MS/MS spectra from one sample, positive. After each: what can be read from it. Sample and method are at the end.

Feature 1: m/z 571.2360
195.060 (181), 209.077 (356), 213.075 (238, C10H13O5+), 214.078 (101), 274.271 (130), 281.099 (339, C12H18NaO6+), 282.105 (100), 295.113 (552), 299.110 (236, C12H20NaO7+), 313.126 (156), 319.063 (84, C10H16NaO10+), 321.119 (91, C13H21O9+), 367.138 (117), 381.153 (328), 382.150 (109), 386.156 (83), 399.163 (210), 418.708 (90), 467.192 (302, C23H31O10+), 468.188 (132), 485.199 (174), 571.237 (999, precursor)
Assignment: Ion C25H40NaO13+, likely [M+Na]+ of C25H40O13; structure open. A better scan would help confirm this. (p = 0.92). RT 5.2 min.
Chance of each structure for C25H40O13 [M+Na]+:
- COC(=O)CC(C)OC(=O)CC(C)OC(=O)CC(C)OC(=O)CC(C)OC(=O)CC(C)OC(=O)CC(C)O (in silico) (0.08)
- CCC(O)C(=O)OC(CC)C(=O)OC(CC)C(=O)OC(CC)C(=O)OC(CC)C(=O)OC(CC)C(=O)OC (0.04)
- other (0.88)

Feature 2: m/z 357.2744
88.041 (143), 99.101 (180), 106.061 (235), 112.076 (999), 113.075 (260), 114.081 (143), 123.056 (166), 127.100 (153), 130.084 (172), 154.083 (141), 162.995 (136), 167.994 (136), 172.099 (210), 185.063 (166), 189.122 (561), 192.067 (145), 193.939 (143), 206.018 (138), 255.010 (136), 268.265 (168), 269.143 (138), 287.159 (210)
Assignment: Ranked ion formulas (unconfirmed): C19H37N2O4+ (33% of fragment height). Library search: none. RT 5.3 min.

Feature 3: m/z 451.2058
81.070 (62, C6H9+), 110.107 (102), 123.087 (71), 129.104 (63), 176.992 (482, C3H7NaO5P+), 195.003 (999, C3H9NaO6P+), 201.186 (109), 247.104 (72), 251.025 (94), 257.124 (86), 257.211 (789, C15H29O3+), 258.213 (167), 259.221 (79), 269.039 (201, C6H15NaO8P+), 298.135 (99), 353.210 (64, C16H34O6P+), 359.158 (145, C15H29NaO6P+), 374.200 (75), 377.172 (81, C17H30O7P+), 395.238 (78), 433.200 (162), 451.207 (482, precursor)
Assignment: Probably LPG 12:0, C18H37O9P, as [M+Na]+. (p = 0.75). RT 5.4 min.

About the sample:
The study covers: Staphylococcus aureus, Staphylococcus haemolyticus, Acinetobacter pittii, Pantoea conspicua
Acquired on: maXis
Sample metadata: method: C18 reversed phase, positive mode, maXis Impact; extract: 50% methanol; material: bacterial isolate extract
Study: Metabolome vs Metagenome Project
